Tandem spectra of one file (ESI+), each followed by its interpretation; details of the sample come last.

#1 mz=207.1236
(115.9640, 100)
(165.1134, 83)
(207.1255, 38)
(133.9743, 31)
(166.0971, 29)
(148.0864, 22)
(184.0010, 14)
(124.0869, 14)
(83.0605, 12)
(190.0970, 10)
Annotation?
The ion is C10H15N4O+. RT 826 s.
Peak formulas, by exact mass: m/z 83.0605 C4H7N2+ (C6H8N2O lost); m/z 124.0869 C6H10N3+ (C4H5NO lost); m/z 148.0864 C8H10N3+ (C2H5NO lost); m/z 165.1134 C8H13N4+ (C2H2O lost); m/z 166.0971 C8H12N3O+ (C2H3N lost); m/z 190.0970 C10H12N3O+ (NH3 lost); m/z 207.1255 C10H15N4O+ precursor

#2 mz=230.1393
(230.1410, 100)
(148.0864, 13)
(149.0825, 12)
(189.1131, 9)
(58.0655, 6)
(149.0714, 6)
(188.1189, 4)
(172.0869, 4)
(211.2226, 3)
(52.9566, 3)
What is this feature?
The ion is C12H16N5+. A better scan would help confirm this. RT 827 s.
Peak formulas, by exact mass: m/z 58.0655 C3H8N+ (C9H8N4 lost); m/z 148.0864 C8H10N3+ (C4H6N2 lost); m/z 149.0825 C7H9N4+ (C5H7N lost); m/z 172.0869 C10H10N3+ (C2H6N2 lost); m/z 188.1189 C11H14N3+ (CH2N2 lost); m/z 189.1131 C10H13N4+ (C2H3N lost); m/z 230.1410 C12H16N5+ precursor

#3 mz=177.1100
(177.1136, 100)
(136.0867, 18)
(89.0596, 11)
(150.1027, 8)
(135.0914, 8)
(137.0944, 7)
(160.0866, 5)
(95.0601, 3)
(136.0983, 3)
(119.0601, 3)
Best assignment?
The ion at 89.0596 would be the monomer if this is a proton-bound dimer. Small ions: 95.0601 C5H7N2+. RT 827 s.

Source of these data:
Acquired on: Q Exactive
Run details: run type: blank
Dataset: ABX 3D Mouse Plates 22-28
